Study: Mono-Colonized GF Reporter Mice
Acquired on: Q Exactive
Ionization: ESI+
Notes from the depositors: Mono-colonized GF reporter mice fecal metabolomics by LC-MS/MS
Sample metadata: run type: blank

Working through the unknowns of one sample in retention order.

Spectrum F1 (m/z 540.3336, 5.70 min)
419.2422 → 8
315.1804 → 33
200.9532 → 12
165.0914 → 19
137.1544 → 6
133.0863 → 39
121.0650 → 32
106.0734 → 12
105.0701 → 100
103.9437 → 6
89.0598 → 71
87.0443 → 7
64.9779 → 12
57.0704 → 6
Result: Small ions: 165.0914 C10H13O2+, 133.0863 C6H13O3+, 121.0650 C8H9O+, 105.0701 C8H9+, 89.0598 C4H9O2+, 87.0443 C4H7O2+, 57.0704 C4H9+. No formula scored well. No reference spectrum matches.

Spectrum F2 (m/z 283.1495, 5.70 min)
265.2171 → 4
172.1696 → 4
171.0241 → 62 = C4H12O3PS+
135.1172 → 4
114.9616 → 100 = H4O3PS+
109.1014 → 6 = C8H13+
95.0857 → 8 = C7H11+
95.0493 → 4
90.9767 → 8
83.0857 → 4 = C6H11+
81.0701 → 6 = C6H9+
80.9480 → 21
69.0703 → 4 = C5H9+
57.0704 → 13 = C4H9+
Result: C12H28O3PS+; most likely C12H27O3PS as [M+H]+. No structure assigned. Confidence 0.77.

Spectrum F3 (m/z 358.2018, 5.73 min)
163.0754 → 100 = C10H11O2+
149.0235 → 22 = C8H5O3+
123.1171 → 7 = C9H15+
109.1015 → 15 = C8H13+
105.0336 → 40 = C7H5O+
101.0598 → 4
95.0856 → 11 = C7H11+
92.0577 → 6
91.0542 → 31 = C7H7+
90.9768 → 3
83.0857 → 6 = C6H11+
81.0701 → 8 = C6H9+
69.0702 → 7 = C5H9+
67.0547 → 4 = C5H7+
Result: Ion formula probably C21H28NO4+. Confidence 0.75.

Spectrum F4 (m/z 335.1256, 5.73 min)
335.1255 → 29 = precursor
319.2844 → 5
151.0967 → 100
149.0235 → 4 = C8H5O3+
133.0863 → 15
107.0705 → 5 = C4H11O3+
90.9766 → 5
89.0598 → 71
85.1013 → 14 = C6H13+
81.0700 → 3
80.9480 → 5
71.0858 → 19 = C5H11+
69.0703 → 3
57.0704 → 25 = C4H9+
Result: Ion formula C19H20NaO4+; adduct and structure open. Likely class: Benzene and substituted derivatives. This ion alone may not settle the call. Confidence 0.95.

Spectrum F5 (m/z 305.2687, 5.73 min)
165.1125 → 4
151.0966 → 22 = C6H15O4+
133.0862 → 13
107.0704 → 23 = C4H11O3+
90.9767 → 30
90.0631 → 5
89.0598 → 100
85.1013 → 42 = C6H13+
72.0892 → 4
71.0858 → 64 = C5H11+
69.0702 → 4
59.0496 → 17 = C3H7O+
58.0737 → 3
57.0704 → 58 = C4H9+
Result: [M+H]+ of C17H36O4; a weak lead is 2-[2-(2-undecoxyethoxy)ethoxy]ethanol, CCCCCCCCCCCOCCOCCOCCO or something close to it. Likely class: Organooxygen compounds. Confidence 0.69.
Ranked candidates for C17H36O4 [M+H]+: 2-[2-(2-undecoxyethoxy)ethoxy]ethanol, CCCCCCCCCCCOCCOCCOCCO (69%); 2-[2-[2-(2-methyldecoxy)ethoxy]ethoxy]ethanol, CCCCCCCCC(C)COCCOCCOCCO (4%); none of these (27%)

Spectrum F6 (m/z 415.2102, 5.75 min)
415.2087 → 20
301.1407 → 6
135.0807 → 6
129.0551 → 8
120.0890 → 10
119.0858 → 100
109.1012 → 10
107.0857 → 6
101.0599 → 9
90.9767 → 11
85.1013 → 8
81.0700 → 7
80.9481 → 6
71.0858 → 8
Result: Small ions: 135.0807 C9H11O+, 129.0551 C6H9O3+, 119.0858 C9H11+, 109.1012 C8H13+, 107.0857 C8H11+, 101.0599 C5H9O2+, 85.1013 C6H13+, 81.0700 C6H9+, 71.0858 C5H11+. No formula scored well. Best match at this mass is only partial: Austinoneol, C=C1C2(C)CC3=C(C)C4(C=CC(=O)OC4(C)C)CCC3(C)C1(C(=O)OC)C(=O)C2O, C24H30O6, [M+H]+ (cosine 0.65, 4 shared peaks).

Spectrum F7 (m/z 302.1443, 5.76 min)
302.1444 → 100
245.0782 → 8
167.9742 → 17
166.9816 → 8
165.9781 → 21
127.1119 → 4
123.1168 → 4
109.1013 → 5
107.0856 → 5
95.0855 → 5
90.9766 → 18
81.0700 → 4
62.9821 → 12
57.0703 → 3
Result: Small ions: 95.0855 C7H11+, 81.0700 C6H9+, 57.0703 C4H9+. No formula scored well. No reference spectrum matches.

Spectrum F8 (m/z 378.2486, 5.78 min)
259.1541 → 12 = C13H23O5+
195.1236 → 4
186.0844 → 5
185.0813 → 58 = C9H13O4+
157.0133 → 5 = C6H5O5+
149.0235 → 3
139.0031 → 3
133.0862 → 4 = C6H13O3+
130.0220 → 5
129.0185 → 100 = C5H5O4+
111.0078 → 3
89.0598 → 6 = C4H9O2+
71.0859 → 3
57.0704 → 8 = C4H9+
Result: [M+NH4]+ of C18H32O7, probably Tributyl citrate, CCCCOC(=O)CC(O)(CC(=O)OCCCC)C(=O)OCCCC. Likely class: Carboxylic acids and derivatives. Confidence 0.70.
Ranked candidates for C18H32O7 [M+NH4]+: Tributyl citrate, CCCCOC(=O)CC(O)(CC(=O)OCCCC)C(=O)OCCCC (70%); tris(2-methylpropyl) 2-hydroxypropane-1,2,3-tricarboxylate, CC(C)COC(=O)CC(O)(CC(=O)OCC(C)C)C(=O)OCC(C)C (5%); dibutyl 2-(1-butylperoxyethenyl)-2-hydroxybutanedioate, C=C(OOCCCC)C(O)(CC(=O)OCCCC)C(=O)OCCCC (3%); none of these (22%)

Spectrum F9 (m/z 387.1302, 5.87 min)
299.0626 → 4
264.0618 → 7 = C11H10N3O5+
236.0674 → 8 = C10H10N3O4+
223.0640 → 7
194.0564 → 11 = C8H8N3O3+
169.0619 → 15 = C7H9N2O3+
168.0531 → 100 = C7H8N2O3+•
167.0452 → 25 = C7H7N2O3+
166.0613 → 41 = C7H8N3O2+
151.0504 → 25 = C7H7N2O2+
150.0551 → 5 = C8H8NO2+
124.0760 → 18 = C7H10NO+
122.0604 → 4 = C7H8NO+
110.0602 → 5 = C6H8NO+
Result: [M+H]+ of C18H18N4O6; a weak lead is COc1ccc(N=NC(C(C)=O)C(=O)Nc2ccccc2OC)c([N+](=O)[O-])c1 or something close to it. Confidence 0.52.
Ranked candidates for C18H18N4O6 [M+H]+: COc1ccc(N=NC(C(C)=O)C(=O)Nc2ccccc2OC)c([N+](=O)[O-])c1 (33%); COc1cc([N+](=O)[O-])ccc1N=NC(C(C)=O)C(=O)Nc1ccccc1OC (23%); none of these (44%)

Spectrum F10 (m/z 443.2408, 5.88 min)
443.2405 → 100 = precursor
385.0273 → 7
331.1153 → 12 = C16H20NaO6+
301.1414 → 19 = C16H22NaO4+
189.0160 → 13 = C8H6NaO4+
183.0995 → 13 = C8H16NaO3+
165.0897 → 8 = C8H14NaO2+
158.9644 → 10
125.0966 → 9 = C8H13O+
95.0855 → 7 = C7H11+
91.8905 → 10
91.8880 → 8
90.9767 → 50
57.0704 → 9 = C4H9+
Result: C24H36NaO6+; most likely C24H36O6 as [M+Na]+. No structure assigned. Confidence 0.71.

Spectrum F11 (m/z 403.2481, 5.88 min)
345.2374 → 5
167.0339 → 3
150.0270 → 6
149.0236 → 71 = C8H5O3+
126.0997 → 10
125.0965 → 100 = C8H13O+
111.0808 → 3
107.0857 → 25 = C8H11+
95.0855 → 2
90.9767 → 2
81.0701 → 11 = C6H9+
79.0545 → 2
71.0859 → 18 = C5H11+
57.0704 → 11 = C4H9+
Result: C24H35O5+; most likely C24H34O5 as [M+H]+. No structure assigned. Likely class: Benzene and substituted derivatives. Confidence 0.85.

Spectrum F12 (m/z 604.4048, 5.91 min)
277.2167 → 23 = C18H29O2+
276.7596 → 8
233.1900 → 19 = C16H25O+
204.1427 → 7
165.0912 → 8 = C10H13O2+
133.0863 → 27 = C6H13O3+
121.0651 → 23 = C8H9O+
91.8907 → 7
91.8881 → 14
90.0631 → 7
89.0598 → 57 = C4H9O2+
87.0441 → 7 = C4H7O2+
73.0287 → 100 = C3H5O2+
57.0703 → 34 = C4H9+
Result: C31H58NO10+; most likely C31H54O10 as [M+NH4]+. No structure assigned. Confidence 0.75.
Ranked candidates for C31H54O10 [M+NH4]+: CC(C)(C)CC(C)(C)c1ccc(OCCOCCOCCOCCOCCOCCOCCOCCOC=O)cc1 (in silico) (17%); none of these (83%)

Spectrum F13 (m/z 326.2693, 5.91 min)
310.3109 → 34
183.1019 → 100 = C10H15O3+
133.0862 → 24
121.0650 → 52 = C8H9O+
109.1012 → 32 = C8H13+
95.0856 → 31 = C7H11+
95.0160 → 39
89.0597 → 59
85.1013 → 55 = C6H13+
83.0856 → 26 = C6H11+
81.0700 → 22 = C6H9+
71.0859 → 55 = C5H11+
69.0702 → 25 = C5H9+
57.0704 → 46 = C4H9+
Result: C19H36NO3+; most likely C19H32O3 as [M+NH4]+. No structure assigned. Confidence 0.80.

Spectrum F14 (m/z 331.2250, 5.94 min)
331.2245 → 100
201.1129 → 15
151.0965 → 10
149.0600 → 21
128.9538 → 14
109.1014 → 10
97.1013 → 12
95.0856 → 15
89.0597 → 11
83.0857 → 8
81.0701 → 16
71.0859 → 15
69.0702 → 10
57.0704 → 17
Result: Small ions: 109.1014 C8H13+, 97.1013 C7H13+, 95.0856 C7H11+, 89.0597 C4H9O2+, 83.0857 C6H11+, 81.0701 C6H9+, 71.0859 C5H11+, 69.0702 C5H9+, 57.0704 C4H9+. Formula candidates: C19H32NaO3+ (84% of fragment height). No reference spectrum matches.

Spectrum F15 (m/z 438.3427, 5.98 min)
371.1627 → 64
253.1282 → 49 = C10H21O7+
235.1175 → 18 = C10H19O6+
207.1229 → 44 = C9H19O5+
149.0235 → 42
133.0863 → 74 = C6H13O3+
131.0706 → 33 = C6H11O3+
125.0965 → 31 = C8H13O+
121.0862 → 28 = C5H13O3+
103.0391 → 100 = C4H7O3+
89.0598 → 79 = C4H9O2+
87.0442 → 32 = C4H7O2+
71.0858 → 31 = C5H11+
57.0704 → 27 = C4H9+
Result: Ion formula probably C22H48NO7+. Confidence 0.65.
Ranked candidates for C22H44O7 [M+NH4]+: 3,6,9,12,15-Pentaoxaheptacosanoicacid, CCCCCCCCCCCCOCCOCCOCCOCCOCC(=O)O (17%); CCCCCCCCCCCCOC(=O)COCCOCCOCCOCCO (in silico) (7%); none of these (76%)

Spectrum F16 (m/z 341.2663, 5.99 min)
341.2665 → 100 = precursor
307.2630 → 7
163.0755 → 13
123.1171 → 3 = C9H15+
119.0857 → 7 = C9H11+
109.1014 → 7 = C8H13+
105.0336 → 6
95.0855 → 4 = C7H11+
90.9767 → 6
83.0856 → 3 = C6H11+
81.0701 → 5 = C6H9+
80.9480 → 5
69.0702 → 4 = C5H9+
57.0704 → 3 = C4H9+
Result: Ion formula C18H38NaO4+; adduct and structure open. This ion alone may not settle the call. Confidence 0.96.

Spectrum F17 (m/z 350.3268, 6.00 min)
333.2998 → 12 = C19H41O4+ (NH3 lost)
185.1540 → 46 = C11H21O2+
151.0967 → 80 = C6H15O4+
147.0654 → 12
133.0863 → 20
119.0706 → 21 = C5H11O3+
107.0705 → 18 = C4H11O3+
103.0391 → 42 = C4H7O3+
89.0598 → 86
87.0441 → 22 = C4H7O2+
85.1013 → 53 = C6H13+
73.0650 → 18 = C4H9O+
71.0859 → 78 = C5H11+
57.0704 → 100 = C4H9+
Result: [M+NH4]+ of C19H40O4; a weak lead is 2-[2-(2-tridecoxyethoxy)ethoxy]ethanol, CCCCCCCCCCCCCOCCOCCOCCO or something close to it. Likely class: Organooxygen compounds. Confidence 0.54.
Ranked candidates for C19H40O4 [M+NH4]+: 2-[2-(2-tridecoxyethoxy)ethoxy]ethanol, CCCCCCCCCCCCCOCCOCCOCCO (54%); 2-[2-[2-(11-methyldodecoxy)ethoxy]ethoxy]ethanol, CC(C)CCCCCCCCCCOCCOCCOCCO (7%); none of these (39%)

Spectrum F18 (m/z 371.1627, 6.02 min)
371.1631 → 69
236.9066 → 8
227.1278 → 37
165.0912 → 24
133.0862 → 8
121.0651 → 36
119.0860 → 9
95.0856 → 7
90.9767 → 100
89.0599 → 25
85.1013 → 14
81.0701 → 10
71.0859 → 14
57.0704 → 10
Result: Small ions: 165.0912 C10H13O2+, 133.0862 C6H13O3+, 121.0651 C8H9O+, 119.0860 C9H11+, 95.0856 C7H11+, 89.0599 C4H9O2+, 85.1013 C6H13+, 81.0701 C6H9+, 71.0859 C5H11+, 57.0704 C4H9+. No formula scored well. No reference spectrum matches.

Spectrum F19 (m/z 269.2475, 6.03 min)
269.2478 → 56 = precursor
158.1541 → 100
123.1170 → 17 = C9H15+
109.1014 → 35 = C8H13+
102.0915 → 26
97.1013 → 23 = C7H13+
95.0857 → 45 = C7H11+
85.0649 → 17 = C5H9O+
83.0858 → 34 = C6H11+
81.0701 → 29 = C6H9+
71.0858 → 17 = C5H11+
69.0703 → 33 = C5H9+
57.0704 → 48 = C4H9+
55.0547 → 15 = C4H7+
Result: Ion formula C17H33O2+; adduct and structure open. Confidence 1.00.

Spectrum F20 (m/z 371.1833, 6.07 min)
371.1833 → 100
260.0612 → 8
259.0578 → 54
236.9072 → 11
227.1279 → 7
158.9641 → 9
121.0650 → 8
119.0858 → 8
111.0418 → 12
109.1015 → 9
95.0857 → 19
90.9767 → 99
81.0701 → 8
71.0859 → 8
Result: Ion formula C20H28NaO5+; adduct and structure open. This ion alone may not settle the call.

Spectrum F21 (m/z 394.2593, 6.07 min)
377.3262 → 22
195.1234 → 39 = C8H19O5+
150.0272 → 15
149.0236 → 100 = C8H5O3+
133.0862 → 26
113.0963 → 76 = C7H13O+
103.0391 → 13 = C4H7O3+
95.0856 → 11 = C7H11+
89.0598 → 77
87.0442 → 16 = C4H7O2+
85.1014 → 23 = C6H13+
85.0649 → 34 = C5H9O+
71.0859 → 39 = C5H11+
57.0704 → 53 = C4H9+
Result: C22H36NO5+; most likely C22H32O5 as [M+NH4]+. No structure assigned. Confidence 0.82.

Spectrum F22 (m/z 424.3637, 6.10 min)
408.3409 → 3
407.3370 → 9 = C22H47O6+ (NH3 lost)
240.1524 → 4
239.1491 → 28 = C10H23O6+
195.1233 → 3
177.1125 → 9
151.0968 → 5 = C6H15O4+
134.0897 → 4
133.0863 → 54
90.0632 → 6
89.0598 → 100
85.1013 → 14 = C6H13+
71.0859 → 16 = C5H11+
57.0704 → 20 = C4H9+
Result: [M+NH4]+ of C22H46O6; a weak lead is Laureth-5, CCCCCCCCCCCCOCCOCCOCCOCCOCCO or something close to it. Likely class: Organooxygen compounds. Confidence 0.69.
Ranked candidates for C22H46O6 [M+NH4]+: Laureth-5, CCCCCCCCCCCCOCCOCCOCCOCCOCCO (69%); CCCCCC(C)CCCCCOCCOCCOCCOCCOCCO (7%); CCCCCCCCC(C)CCOCCOCCOCCOCCOCCO (6%); CCCCCCC(C)CCCCOCCOCCOCCOCCOCCO (3%); none of these (15%)

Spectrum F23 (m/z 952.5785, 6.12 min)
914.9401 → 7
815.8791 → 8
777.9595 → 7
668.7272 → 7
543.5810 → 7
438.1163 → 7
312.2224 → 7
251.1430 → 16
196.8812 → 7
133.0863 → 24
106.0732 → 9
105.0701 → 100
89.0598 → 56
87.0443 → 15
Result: Small ions: 133.0863 C6H13O3+, 105.0701 C8H9+, 89.0598 C4H9O2+, 87.0443 C4H7O2+. No formula scored well. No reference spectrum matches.

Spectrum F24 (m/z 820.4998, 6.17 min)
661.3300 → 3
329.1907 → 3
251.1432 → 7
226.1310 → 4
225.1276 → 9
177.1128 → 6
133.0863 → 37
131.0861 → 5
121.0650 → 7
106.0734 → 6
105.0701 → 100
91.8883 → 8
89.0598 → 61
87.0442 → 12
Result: Small ions: 133.0863 C6H13O3+, 131.0861 C10H11+, 121.0650 C8H9O+, 105.0701 C8H9+, 89.0598 C4H9O2+, 87.0442 C4H7O2+. No formula scored well. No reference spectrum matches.

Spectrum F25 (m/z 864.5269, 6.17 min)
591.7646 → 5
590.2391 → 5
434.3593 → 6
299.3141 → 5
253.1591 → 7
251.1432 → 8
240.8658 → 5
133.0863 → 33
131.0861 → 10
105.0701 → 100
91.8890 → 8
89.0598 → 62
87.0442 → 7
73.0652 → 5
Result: Small ions: 133.0863 C6H13O3+, 131.0861 C10H11+, 105.0701 C8H9+, 89.0598 C4H9O2+, 87.0442 C4H7O2+, 73.0652 C4H9O+. No formula scored well. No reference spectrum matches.

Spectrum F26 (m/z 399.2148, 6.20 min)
399.2145 → 100 = precursor
336.3275 → 9
315.1570 → 48 = C17H24NaO4+ (C5H8O lost)
299.1629 → 9 = C17H24NaO3+
287.1263 → 11 = C15H20NaO4+
199.0739 → 19 = C11H12NaO2+
189.0172 → 11
121.1015 → 9 = C9H13+
95.0858 → 14 = C7H11+
85.1015 → 9 = C6H13+
83.0859 → 8 = C6H11+
71.0860 → 12 = C5H11+
57.0705 → 17 = C4H9+
55.0549 → 9 = C4H7+
Result: Ion formula probably C22H32NaO5+. Confidence 0.60.

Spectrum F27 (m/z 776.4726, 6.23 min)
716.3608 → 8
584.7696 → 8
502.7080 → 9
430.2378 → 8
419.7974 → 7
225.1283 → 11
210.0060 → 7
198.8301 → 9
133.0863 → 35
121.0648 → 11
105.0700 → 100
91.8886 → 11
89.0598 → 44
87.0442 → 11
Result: Small ions: 133.0863 C6H13O3+, 121.0648 C8H9O+, 105.0700 C8H9+, 89.0598 C4H9O2+, 87.0442 C4H7O2+. No formula scored well. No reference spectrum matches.

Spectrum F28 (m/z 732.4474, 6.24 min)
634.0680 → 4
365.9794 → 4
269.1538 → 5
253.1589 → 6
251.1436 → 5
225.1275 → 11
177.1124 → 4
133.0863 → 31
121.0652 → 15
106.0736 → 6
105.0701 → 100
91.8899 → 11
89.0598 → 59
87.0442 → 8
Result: Small ions: 133.0863 C6H13O3+, 121.0652 C8H9O+, 105.0701 C8H9+, 89.0598 C4H9O2+, 87.0442 C4H7O2+. No formula scored well. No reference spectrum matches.

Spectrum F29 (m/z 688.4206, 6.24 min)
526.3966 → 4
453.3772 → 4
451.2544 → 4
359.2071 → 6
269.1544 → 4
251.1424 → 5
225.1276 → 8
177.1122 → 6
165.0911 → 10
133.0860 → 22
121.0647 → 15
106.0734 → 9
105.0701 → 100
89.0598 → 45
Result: Small ions: 133.0860 C6H13O3+, 121.0647 C8H9O+, 105.0701 C8H9+, 89.0598 C4H9O2+. No formula scored well. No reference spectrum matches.
